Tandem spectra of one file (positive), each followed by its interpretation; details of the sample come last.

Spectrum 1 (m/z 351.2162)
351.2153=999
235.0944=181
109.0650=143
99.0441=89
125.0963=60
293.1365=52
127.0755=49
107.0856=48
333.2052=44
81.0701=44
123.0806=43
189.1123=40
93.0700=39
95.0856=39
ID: Best ion formula, uncertain: C18H32NaO5+. RT 3.1 min.
Assigned peaks: 81.0701 C6H9+ | 93.0700 C7H9+ | 95.0856 C7H11+ | 99.0441 C5H7O2+ | 107.0856 C8H11+ | 109.0650 C7H9O+ | 127.0755 C7H11O2+ | 189.1123 C9H17O4+ (C9H15NaO lost) | 235.0944 C11H16NaO4+ (C7H16O lost) | 293.1365 C14H22NaO5+ (C4H10 lost) | 333.2052 C18H30NaO4+ (H2O lost) | 351.2153 C18H32NaO5+ precursor

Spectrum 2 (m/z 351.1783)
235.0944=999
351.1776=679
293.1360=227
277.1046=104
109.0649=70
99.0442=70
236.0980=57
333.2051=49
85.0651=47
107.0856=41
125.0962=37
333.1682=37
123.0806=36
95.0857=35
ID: Ion C17H28NaO6+, likely [M+Na]+ of C17H28O6; structure open. This scan alone may not settle the call. RT 3.0 min.
Assigned peaks: 85.0651 C5H9O+ | 99.0442 C5H7O2+ | 107.0856 C8H11+ | 109.0649 C7H9O+ | 235.0944 C11H16NaO4+ (C6H12O2 lost) | 277.1046 C13H18NaO5+ (C4H10O lost) | 293.1360 C14H22NaO5+ (C3H6O lost) | 351.1776 C17H28NaO6+ precursor

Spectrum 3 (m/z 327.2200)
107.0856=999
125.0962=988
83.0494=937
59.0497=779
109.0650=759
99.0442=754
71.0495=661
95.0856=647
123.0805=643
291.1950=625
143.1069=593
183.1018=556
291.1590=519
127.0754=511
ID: Low-mass fragments fit 127.0754 C7H11O2+, 109.0650 C7H9O+, 107.0856 C8H11+, 99.0442 C5H7O2+, 95.0856 C7H11+, 83.0494 C5H7O+, 71.0495 C4H7O+, 59.0497 C3H7O+. Formula: undetermined. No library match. RT 3.2 min.

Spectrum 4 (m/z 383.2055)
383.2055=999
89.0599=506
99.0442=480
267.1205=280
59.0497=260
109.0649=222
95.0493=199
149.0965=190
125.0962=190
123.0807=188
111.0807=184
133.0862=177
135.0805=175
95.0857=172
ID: Best ion formula, uncertain: C18H32NaO7+. This scan alone may not settle the call. RT 3.1 min.
Assigned peaks: 59.0497 C3H7O+ | 89.0599 C4H9O2+ | 95.0493 C6H7O+ | 95.0857 C7H11+ | 99.0442 C5H7O2+ | 109.0649 C7H9O+ | 111.0807 C7H11O+ | 133.0862 C6H13O3+ | 135.0805 C9H11O+ | 149.0965 C10H13O+ | 267.1205 C12H20NaO5+ (C6H12O2 lost) | 383.2055 C18H32NaO7+ precursor

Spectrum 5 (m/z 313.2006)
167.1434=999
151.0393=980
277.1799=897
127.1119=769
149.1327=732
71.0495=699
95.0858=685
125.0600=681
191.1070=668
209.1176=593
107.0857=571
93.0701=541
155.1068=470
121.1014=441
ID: Ion C17H29O5+, likely [M+H]+ of C17H28O5; structure open. RT 3.0 min.
Assigned peaks: 71.0495 C4H7O+ | 93.0701 C7H9+ | 95.0858 C7H11+ | 107.0857 C8H11+ | 125.0600 C7H9O2+ (C10H20O3 lost) | 127.1119 C8H15O+ (C9H14O4 lost) | 149.1327 C11H17+ (C6H12O5 lost) | 151.0393 C8H7O3+ (C9H22O2 lost) | 155.1068 C9H15O2+ (C8H14O3 lost) | 167.1434 C11H19O+ (C6H10O4 lost) | 209.1176 C12H17O3+ (C5H12O2 lost) | 277.1799 C17H25O3+ (2 H2O lost)

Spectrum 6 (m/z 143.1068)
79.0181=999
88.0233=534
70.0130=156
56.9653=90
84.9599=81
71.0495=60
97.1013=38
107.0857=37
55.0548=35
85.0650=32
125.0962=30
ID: Ion C8H15O2+, likely [M+H]+ of C8H14O2; structure open. Some main peaks are unassigned, so the spectrum may be mixed. RT 3.2 min.

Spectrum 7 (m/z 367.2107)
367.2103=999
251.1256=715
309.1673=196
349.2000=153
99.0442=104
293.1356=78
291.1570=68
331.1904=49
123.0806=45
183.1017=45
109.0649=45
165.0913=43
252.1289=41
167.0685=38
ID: Ion C18H32NaO6+, likely [M+Na]+ of C18H32O6; structure open. This ion alone may not settle the call. RT 3.0 min.
Assigned peaks: 99.0442 C5H7O2+ | 109.0649 C7H9O+ | 165.0913 C10H13O2+ | 167.0685 C7H12NaO3+ | 183.1017 C10H15O3+ (C8H17NaO3 lost) | 251.1256 C12H20NaO4+ (C6H12O2 lost) | 291.1570 C15H24NaO4+ (C3H8O2 lost) | 293.1356 C14H22NaO5+ (C4H10O lost) | 309.1673 C15H26NaO5+ (C3H6O lost) | 349.2000 C18H30NaO5+ (H2O lost) | 367.2103 C18H32NaO6+ precursor

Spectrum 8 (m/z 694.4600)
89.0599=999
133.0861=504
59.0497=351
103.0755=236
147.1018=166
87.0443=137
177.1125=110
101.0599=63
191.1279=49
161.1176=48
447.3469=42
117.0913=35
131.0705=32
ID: Ion C31H68NO15+, likely [M+NH4]+ of C31H64O15; structure open. Likely class: Organooxygen compounds. RT 3.0 min.
Assigned peaks: 59.0497 C3H7O+ | 87.0443 C4H7O2+ | 89.0599 C4H9O2+ | 101.0599 C5H9O2+ | 103.0755 C5H11O2+ | 133.0861 C6H13O3+ | 147.1018 C7H15O3+ | 161.1176 C8H17O3+ | 177.1125 C8H17O4+ | 191.1279 C9H19O4+

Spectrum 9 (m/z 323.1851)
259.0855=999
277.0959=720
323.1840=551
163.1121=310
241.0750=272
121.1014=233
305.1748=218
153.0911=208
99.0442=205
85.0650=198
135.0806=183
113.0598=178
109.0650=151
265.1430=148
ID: Ion formula C18H27O5+; adduct and structure open. This ion alone may not settle the call. RT 3.2 min.
Assigned peaks: 85.0650 C5H9O+ | 99.0442 C5H7O2+ | 109.0650 C7H9O+ | 113.0598 C6H9O2+ | 135.0806 C9H11O+ (C9H16O4 lost) | 153.0911 C9H13O2+ (C9H14O3 lost) | 163.1121 C11H15O+ (C7H12O4 lost) | 265.1430 C15H21O4+ (C3H6O lost) | 305.1748 C18H25O4+ (H2O lost) | 323.1840 C18H27O5+ precursor

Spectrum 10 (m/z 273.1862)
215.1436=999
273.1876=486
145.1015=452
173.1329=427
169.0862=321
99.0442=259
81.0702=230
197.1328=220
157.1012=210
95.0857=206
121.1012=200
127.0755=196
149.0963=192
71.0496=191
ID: Best ion formula, uncertain: C18H25O2+. This ion alone may not settle the call. RT 3.2 min.
Assigned peaks: 71.0496 C4H7O+ | 81.0702 C6H9+ (C12H16O2 lost) | 95.0857 C7H11+ (C11H14O2 lost) | 99.0442 C5H7O2+ (C13H18 lost) | 127.0755 C7H11O2+ (C11H14 lost) | 145.1015 C11H13+ (C7H12O2 lost) | 149.0963 C10H13O+ (C8H12O lost) | 157.1012 C12H13+ (C6H12O2 lost) | 173.1329 C13H17+ (C5H8O2 lost) | 197.1328 C15H17+ (C3H8O2 lost) | 215.1436 C15H19O+ (C3H6O lost) | 273.1876 C18H25O2+ precursor

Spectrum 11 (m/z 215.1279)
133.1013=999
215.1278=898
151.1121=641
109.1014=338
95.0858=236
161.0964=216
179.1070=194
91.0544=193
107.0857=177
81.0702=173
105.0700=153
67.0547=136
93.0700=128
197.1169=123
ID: A weak lead: FA 11:2;O2, C11H18O4, [M+H]+. RT 3.1 min.
Assigned peaks: 67.0547 C5H7+ (C6H12O4 lost) | 81.0702 C6H9+ (C5H10O4 lost) | 91.0544 C7H7+ (C4H12O4 lost) | 93.0700 C7H9+ (C4H10O4 lost) | 95.0858 C7H11+ (C4H8O4 lost) | 105.0700 C8H9+ (C3H10O4 lost) | 107.0857 C8H11+ (C3H8O4 lost) | 109.1014 C8H13+ (C3H6O4 lost) | 133.1013 C10H13+ (CH6O4 lost) | 151.1121 C10H15O+ (CH2O2 + H2O lost) | 161.0964 C11H13O+ (3 H2O lost) | 179.1070 C11H15O2+ (2 H2O lost) | 197.1169 C11H17O3+ (H2O lost) | 215.1278 C11H19O4+ precursor

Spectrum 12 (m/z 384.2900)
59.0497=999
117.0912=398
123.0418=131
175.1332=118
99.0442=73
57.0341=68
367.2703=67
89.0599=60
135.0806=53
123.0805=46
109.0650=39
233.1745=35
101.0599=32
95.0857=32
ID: Candidate ion formulas, none certain: C25H38NO2+ 0.52. Assuming C25H38NO2+: assigned ions: 135.0806 C9H11O+, 117.0912 C6H13O2+, 99.0442 C5H7O2+, 59.0497 C3H7O+, 57.0341 C3H5O+. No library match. RT 3.2 min.

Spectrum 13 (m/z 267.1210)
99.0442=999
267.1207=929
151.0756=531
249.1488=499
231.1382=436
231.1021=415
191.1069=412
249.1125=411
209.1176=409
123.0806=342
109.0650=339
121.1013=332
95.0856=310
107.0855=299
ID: Ion C12H20NaO5+, likely [M+Na]+ of C12H20O5; structure open. This scan alone may not settle the call. RT 3.1 min.
Assigned peaks: 95.0856 C7H11+ (C5H9NaO5 lost) | 99.0442 C5H7O2+ (C7H13NaO3 lost) | 107.0855 C8H11+ (C4H9NaO5 lost) | 109.0650 C7H9O+ (C5H11NaO4 lost) | 151.0756 C9H11O2+ (C3H9NaO3 lost) | 191.1069 C12H15O2+ (H5NaO3 lost) | 209.1176 C12H17O3+ (H3NaO2 lost) | 267.1207 C12H20NaO5+ precursor

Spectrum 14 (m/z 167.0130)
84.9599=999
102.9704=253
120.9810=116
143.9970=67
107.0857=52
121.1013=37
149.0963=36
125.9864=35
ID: Likely inorganic or metal-containing ion. RT 3.1 min.

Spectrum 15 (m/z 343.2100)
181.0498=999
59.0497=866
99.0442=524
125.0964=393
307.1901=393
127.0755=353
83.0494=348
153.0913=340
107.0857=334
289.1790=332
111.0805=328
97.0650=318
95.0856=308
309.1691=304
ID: Ion C18H31O6+, likely [M+H]+ of C18H30O6; structure open. RT 3.0 min.
Assigned peaks: 59.0497 C3H7O+ | 83.0494 C5H7O+ | 95.0856 C7H11+ | 97.0650 C6H9O+ | 99.0442 C5H7O2+ | 107.0857 C8H11+ | 111.0805 C7H11O+ | 127.0755 C7H11O2+ | 153.0913 C9H13O2+ (C9H18O4 lost) | 181.0498 C9H9O4+ (C9H22O2 lost) | 289.1790 C18H25O3+ (3 H2O lost) | 307.1901 C18H27O4+ (2 H2O lost) | 309.1691 C17H25O5+ (CH6O lost)

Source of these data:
Source: Homo sapiens
Mass spectrometer: Q Exactive
This injection: clinical group: healthy; material: vagina; extract: ethanol-water (9:1); method: C18 positive ESI, Q Exactive
Study: Amerindians UrbanizationGradient
Tags: feces, urine, skin, urban
